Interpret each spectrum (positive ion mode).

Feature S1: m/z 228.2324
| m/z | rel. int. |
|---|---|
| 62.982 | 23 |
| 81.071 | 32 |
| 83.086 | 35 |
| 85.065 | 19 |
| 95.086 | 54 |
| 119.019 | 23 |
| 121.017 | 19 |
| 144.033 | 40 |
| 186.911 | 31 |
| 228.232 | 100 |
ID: Tentative composition C14H30NO+. The spectrum may be mixed. RT = 0.3 min Energy setting: 30.

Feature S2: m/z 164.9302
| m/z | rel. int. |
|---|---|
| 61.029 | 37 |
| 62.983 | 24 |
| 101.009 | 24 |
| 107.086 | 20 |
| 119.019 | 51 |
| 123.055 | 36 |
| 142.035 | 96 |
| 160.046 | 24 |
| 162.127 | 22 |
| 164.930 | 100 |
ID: Unassigned. The spectrum may be mixed. RT = 0.3 min Energy setting: 30.

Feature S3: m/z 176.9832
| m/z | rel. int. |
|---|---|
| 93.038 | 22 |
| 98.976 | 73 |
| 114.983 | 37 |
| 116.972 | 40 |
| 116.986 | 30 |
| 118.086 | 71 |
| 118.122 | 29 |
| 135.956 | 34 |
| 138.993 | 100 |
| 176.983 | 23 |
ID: Unknown. The spectrum may be mixed. RT = 0.4 min Energy setting: 30.

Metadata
Organism: Homo sapiens
Mass spectrometer: Thermo Q Exactive Orbitrap
Material: cultured cells
Strain: mobilized peripheral blood CD34+ cells
Sample: group: mPB-CD34+; chromatography: Reversed phase; ACQUITY UPLC HSS T3 (150 x 2.1mm,1.8um)
Project: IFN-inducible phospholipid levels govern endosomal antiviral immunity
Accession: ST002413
